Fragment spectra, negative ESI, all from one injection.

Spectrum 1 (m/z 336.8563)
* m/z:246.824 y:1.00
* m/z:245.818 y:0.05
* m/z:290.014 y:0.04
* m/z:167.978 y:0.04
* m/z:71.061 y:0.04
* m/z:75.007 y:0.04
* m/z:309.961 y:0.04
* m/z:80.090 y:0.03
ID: Reads as inorganic or metal-containing ion. Estimated probability 0.80. RT 6.8 min. Energy setting: 21.5.

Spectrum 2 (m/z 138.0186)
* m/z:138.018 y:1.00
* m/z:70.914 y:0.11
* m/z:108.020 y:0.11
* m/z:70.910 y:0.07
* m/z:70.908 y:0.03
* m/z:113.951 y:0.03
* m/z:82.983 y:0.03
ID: Reads as inorganic or metal-containing ion. Estimated probability 0.80. RT 6.8 min. Energy setting: 21.5.

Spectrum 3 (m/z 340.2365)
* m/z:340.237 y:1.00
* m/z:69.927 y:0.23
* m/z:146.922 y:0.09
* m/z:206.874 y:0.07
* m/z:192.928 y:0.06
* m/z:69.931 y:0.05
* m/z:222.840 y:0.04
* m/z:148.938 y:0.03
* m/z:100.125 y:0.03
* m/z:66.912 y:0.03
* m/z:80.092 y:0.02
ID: Composition C23H31O2-; not identified further. What was isolated is the M+1 isotope of that ion. The spectrum may be mixed. RT 6.7 min. Energy setting: 21.5.

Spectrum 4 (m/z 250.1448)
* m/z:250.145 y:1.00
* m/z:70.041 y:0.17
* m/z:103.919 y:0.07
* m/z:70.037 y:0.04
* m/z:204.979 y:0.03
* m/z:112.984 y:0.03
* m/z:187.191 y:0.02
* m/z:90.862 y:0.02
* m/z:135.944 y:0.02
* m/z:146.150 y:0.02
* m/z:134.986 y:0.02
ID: Reads as inorganic or metal-containing ion. A better scan would help confirm this. Estimated probability 0.78. RT 6.7 min. Energy setting: 21.5.

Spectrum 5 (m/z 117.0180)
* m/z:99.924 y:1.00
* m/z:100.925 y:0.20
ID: Reads as inorganic or metal-containing ion. A better scan would help confirm this. Estimated probability 0.78. The spectrum may be mixed. RT 6.7 min. Energy setting: 21.5.

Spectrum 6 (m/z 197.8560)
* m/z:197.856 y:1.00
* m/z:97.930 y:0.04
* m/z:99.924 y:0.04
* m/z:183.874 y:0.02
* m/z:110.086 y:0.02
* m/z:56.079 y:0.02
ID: Reads as inorganic or metal-containing ion. Estimated probability 0.65. RT 6.7 min. Energy setting: 21.5.

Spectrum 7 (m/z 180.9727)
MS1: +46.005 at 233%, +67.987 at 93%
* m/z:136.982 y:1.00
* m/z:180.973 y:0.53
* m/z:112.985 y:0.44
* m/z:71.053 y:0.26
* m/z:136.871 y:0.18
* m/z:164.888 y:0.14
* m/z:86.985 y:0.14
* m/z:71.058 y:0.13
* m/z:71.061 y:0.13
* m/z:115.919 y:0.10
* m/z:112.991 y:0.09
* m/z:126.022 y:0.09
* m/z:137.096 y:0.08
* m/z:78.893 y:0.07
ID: Reads as inorganic or metal-containing ion. Estimated probability 0.80. RT 6.8 min. Energy setting: 21.5.

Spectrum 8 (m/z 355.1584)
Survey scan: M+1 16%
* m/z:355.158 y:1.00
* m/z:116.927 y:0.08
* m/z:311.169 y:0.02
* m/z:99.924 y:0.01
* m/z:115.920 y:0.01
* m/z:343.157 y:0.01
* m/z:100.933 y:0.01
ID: Likely iron adduct ion: FeC17H31O4-. Estimated probability 0.54. RT 6.7 min. Energy setting: 21.5.

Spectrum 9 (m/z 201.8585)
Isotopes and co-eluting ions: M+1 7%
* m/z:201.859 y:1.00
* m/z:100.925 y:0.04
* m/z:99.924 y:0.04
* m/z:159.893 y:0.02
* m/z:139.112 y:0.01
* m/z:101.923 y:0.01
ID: Reads as inorganic or metal-containing ion. Estimated probability 0.80. RT 6.8 min. Energy setting: 21.5.

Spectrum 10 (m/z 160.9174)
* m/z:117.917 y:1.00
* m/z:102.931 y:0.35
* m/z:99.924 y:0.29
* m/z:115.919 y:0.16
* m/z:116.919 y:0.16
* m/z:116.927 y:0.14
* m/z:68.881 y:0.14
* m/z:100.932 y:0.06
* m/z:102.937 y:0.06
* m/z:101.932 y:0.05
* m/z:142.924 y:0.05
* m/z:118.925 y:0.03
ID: Reads as inorganic or metal-containing ion. Estimated probability 0.80. The spectrum may be mixed. RT 6.8 min. Energy setting: 21.5.

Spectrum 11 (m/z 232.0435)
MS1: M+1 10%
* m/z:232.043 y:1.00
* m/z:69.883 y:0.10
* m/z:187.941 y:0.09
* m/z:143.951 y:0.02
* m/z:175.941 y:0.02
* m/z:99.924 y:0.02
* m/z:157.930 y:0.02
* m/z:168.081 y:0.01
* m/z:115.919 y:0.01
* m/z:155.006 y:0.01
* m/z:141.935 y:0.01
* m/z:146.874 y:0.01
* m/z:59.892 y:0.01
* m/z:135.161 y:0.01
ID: Reads as inorganic or metal-containing ion. Estimated probability 0.80. RT 6.8 min. Energy setting: 21.5.

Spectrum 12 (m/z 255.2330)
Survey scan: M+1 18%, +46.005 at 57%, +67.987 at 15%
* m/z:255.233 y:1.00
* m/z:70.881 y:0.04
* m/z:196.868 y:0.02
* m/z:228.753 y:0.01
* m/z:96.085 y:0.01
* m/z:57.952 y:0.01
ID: Ion formula probably C16H31O2-. RT 6.8 min. Energy setting: 21.5.

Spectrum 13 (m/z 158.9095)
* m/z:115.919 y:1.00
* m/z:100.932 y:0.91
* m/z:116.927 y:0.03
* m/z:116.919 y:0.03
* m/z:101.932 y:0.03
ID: Reads as inorganic or metal-containing ion. Estimated probability 0.80. The spectrum may be mixed. RT 6.8 min. Energy setting: 21.5.

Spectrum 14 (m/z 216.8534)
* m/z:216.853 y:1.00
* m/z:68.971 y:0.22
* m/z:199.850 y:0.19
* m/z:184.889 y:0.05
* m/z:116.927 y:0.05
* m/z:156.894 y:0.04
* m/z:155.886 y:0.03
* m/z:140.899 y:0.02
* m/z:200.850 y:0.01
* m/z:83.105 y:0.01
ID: Reads as inorganic or metal-containing ion. Estimated probability 0.80. RT 6.8 min. Energy setting: 21.5.

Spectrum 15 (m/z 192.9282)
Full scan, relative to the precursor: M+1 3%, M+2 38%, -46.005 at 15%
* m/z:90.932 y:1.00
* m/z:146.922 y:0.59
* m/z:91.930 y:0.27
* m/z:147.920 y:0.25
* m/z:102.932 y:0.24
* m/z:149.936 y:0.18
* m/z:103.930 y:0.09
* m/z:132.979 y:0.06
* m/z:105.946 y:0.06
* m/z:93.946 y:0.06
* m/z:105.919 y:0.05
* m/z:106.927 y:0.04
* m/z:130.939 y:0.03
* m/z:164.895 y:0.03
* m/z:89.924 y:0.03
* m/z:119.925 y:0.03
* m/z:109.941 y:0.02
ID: Reads as inorganic or metal-containing ion. Estimated probability 0.80. RT 6.8 min. Energy setting: 21.5.

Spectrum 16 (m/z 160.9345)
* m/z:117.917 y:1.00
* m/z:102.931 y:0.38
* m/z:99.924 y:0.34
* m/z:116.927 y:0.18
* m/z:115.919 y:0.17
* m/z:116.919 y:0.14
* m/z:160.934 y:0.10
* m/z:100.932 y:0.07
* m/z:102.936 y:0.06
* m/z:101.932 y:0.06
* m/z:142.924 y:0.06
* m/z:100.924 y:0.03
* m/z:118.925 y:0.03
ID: Reads as inorganic or metal-containing ion. Estimated probability 0.80. The spectrum may be mixed. RT 6.7 min. Energy setting: 21.5.

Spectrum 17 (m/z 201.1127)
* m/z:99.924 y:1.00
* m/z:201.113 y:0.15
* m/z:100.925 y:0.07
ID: Reads as inorganic or metal-containing ion. A better scan would help confirm this. Estimated probability 0.78. The spectrum may be mixed. RT 6.8 min. Energy setting: 21.5.

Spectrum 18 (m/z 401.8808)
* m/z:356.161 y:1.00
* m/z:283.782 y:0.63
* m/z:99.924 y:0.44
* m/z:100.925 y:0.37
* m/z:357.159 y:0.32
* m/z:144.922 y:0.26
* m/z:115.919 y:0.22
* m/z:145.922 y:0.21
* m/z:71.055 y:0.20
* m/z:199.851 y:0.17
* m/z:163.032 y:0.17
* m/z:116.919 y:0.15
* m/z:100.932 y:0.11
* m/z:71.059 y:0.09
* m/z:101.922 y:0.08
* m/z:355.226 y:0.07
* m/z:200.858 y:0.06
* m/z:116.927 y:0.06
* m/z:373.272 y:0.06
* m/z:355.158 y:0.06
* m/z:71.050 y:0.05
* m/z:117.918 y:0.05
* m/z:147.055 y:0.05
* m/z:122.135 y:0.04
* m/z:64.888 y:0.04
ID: Reads as inorganic or metal-containing ion. Estimated probability 0.80. The spectrum may be mixed. RT 6.7 min. Energy setting: 21.5.

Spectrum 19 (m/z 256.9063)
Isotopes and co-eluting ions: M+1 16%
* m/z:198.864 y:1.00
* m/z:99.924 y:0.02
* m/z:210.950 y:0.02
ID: Reads as inorganic or metal-containing ion. A better scan would help confirm this. Estimated probability 0.78. RT 6.8 min. Energy setting: 21.5.

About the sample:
Sample origin: Solanum lycopersicum
Instrument: Thermo Q Exactive Plus Orbitrap
Preparation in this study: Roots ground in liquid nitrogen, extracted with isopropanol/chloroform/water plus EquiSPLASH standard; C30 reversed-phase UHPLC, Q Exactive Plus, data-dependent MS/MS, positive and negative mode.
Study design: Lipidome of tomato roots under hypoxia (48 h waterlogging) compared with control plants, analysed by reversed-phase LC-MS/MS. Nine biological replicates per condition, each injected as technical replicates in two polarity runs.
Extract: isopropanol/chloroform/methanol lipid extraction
Strain: Moneymaker
Treatment: control (no waterlogging)
Material: roots
Method: C30 reversed phase, negative mode
Data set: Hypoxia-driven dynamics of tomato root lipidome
